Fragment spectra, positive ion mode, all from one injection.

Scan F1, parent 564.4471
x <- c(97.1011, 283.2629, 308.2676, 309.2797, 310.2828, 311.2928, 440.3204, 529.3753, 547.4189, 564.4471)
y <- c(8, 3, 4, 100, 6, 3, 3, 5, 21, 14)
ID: [M+NH4]+ of C30H58O8; probably CCCCCCCCC=CCCCCCCCC(=O)OCCOCCOCCOCCOCCOCCO or a near isomer. Class: Fatty Acyls. Estimated probability 0.72. Retention 3.4 min.
Candidates for C30H58O8 [M+NH4]+, with the chance of each: CCCCCCCCC=CCCCCCCCC(=O)OCCOCCOCCOCCOCCOCCO, p=72% | something else, p=28%
Annotated peaks: 564.4471: precursor | 547.4189: C30H59O8+ loss of NH3 | 309.2797: C20H37O2+ | 97.1011: C7H13+

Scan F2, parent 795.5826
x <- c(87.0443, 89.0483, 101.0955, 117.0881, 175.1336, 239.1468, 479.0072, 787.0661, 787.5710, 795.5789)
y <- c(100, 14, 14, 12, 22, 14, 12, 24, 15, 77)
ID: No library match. No formula scored well. Small ions: 87.0443 C4H7O2+. Retention 3.8 min.

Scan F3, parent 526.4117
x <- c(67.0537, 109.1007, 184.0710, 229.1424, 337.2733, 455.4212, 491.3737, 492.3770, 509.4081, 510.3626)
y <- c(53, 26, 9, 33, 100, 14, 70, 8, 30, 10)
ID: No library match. No formula scored well. Small ions: 109.1007 C8H13+, 67.0537 C5H7+. Retention 3.9 min.

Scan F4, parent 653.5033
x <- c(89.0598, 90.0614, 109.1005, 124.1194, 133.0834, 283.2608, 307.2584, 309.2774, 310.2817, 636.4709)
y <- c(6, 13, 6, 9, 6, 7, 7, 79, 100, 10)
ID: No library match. No formula scored well. Small ions: 109.1005 C8H13+, 89.0598 C4H9O2+. Retention 3.7 min.

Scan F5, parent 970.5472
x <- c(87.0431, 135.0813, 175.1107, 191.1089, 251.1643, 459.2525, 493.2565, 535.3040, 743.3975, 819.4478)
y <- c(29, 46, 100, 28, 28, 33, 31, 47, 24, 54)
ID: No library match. No formula scored well. Small ions: 135.0813 C9H11O+, 87.0431 C4H7O2+. Retention 4.1 min.

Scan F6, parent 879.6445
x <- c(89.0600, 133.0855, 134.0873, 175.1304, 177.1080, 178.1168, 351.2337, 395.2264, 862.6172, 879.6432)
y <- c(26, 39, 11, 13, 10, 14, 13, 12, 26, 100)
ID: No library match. No formula scored well. Small ions: 89.0600 C4H9O2+. Retention 3.4 min.

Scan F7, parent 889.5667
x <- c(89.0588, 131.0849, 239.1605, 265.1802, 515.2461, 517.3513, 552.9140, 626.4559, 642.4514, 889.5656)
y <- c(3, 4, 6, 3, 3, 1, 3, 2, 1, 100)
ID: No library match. No formula scored well. Small ions: 131.0849 C10H11+, 89.0588 C4H9O2+. Retention 4.3 min.

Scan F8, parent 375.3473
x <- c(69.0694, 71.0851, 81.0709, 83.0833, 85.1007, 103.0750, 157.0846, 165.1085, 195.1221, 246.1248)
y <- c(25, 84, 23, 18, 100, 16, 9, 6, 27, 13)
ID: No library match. No formula scored well. Small ions: 85.1007 C6H13+, 71.0851 C5H11+, 69.0694 C5H9+. Retention 3.7 min.

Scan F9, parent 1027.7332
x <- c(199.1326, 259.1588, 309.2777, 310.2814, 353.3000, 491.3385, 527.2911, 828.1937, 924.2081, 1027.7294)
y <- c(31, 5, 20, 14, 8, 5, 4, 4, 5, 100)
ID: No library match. No formula scored well. Retention 4.2 min.

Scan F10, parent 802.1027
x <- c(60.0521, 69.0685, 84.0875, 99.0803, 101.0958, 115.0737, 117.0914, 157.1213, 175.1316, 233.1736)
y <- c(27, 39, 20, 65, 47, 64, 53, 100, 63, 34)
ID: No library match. No formula scored well. Small ions: 117.0914 C6H13O2+. Retention 4.2 min.

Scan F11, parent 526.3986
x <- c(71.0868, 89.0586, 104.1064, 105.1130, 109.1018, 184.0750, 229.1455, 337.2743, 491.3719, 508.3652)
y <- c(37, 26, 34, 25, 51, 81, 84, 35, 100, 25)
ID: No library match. No formula scored well. Small ions: 109.1018 C8H13+, 105.1130 C3H13N4+, 104.1064 C5H14NO+, 89.0586 C4H9O2+. Retention 4.2 min.

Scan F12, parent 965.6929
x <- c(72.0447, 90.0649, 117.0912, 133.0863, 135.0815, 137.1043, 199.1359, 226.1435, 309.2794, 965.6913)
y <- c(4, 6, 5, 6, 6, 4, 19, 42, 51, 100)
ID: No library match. No formula scored well. Small ions: 133.0863 C6H13O3+, 117.0912 C6H13O2+, 72.0447 C3H6NO+. Retention 4.2 min.

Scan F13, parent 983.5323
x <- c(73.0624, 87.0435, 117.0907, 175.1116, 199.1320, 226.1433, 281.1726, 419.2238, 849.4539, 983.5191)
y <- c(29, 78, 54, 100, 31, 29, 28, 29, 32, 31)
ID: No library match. No formula scored well. Small ions: 87.0435 C4H7O2+. Retention 3.9 min.

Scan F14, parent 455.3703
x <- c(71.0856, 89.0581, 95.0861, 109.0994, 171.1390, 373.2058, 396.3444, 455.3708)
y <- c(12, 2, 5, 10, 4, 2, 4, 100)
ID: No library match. No formula scored well. Small ions: 95.0861 C7H11+, 71.0856 C5H11+. Retention 4.3 min.

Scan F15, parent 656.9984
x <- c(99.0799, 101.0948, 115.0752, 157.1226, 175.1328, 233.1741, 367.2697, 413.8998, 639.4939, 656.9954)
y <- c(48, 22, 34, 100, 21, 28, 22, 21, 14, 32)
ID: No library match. No formula scored well. Small ions: 157.1226 C9H17O2+. Retention 3.8 min.

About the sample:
Instrument: 6560 Q-TOF LC/MS
Study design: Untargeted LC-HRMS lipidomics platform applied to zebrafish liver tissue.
Run details: run type: pooled QC
Title: Lipidomics of zebrafish liver tissues
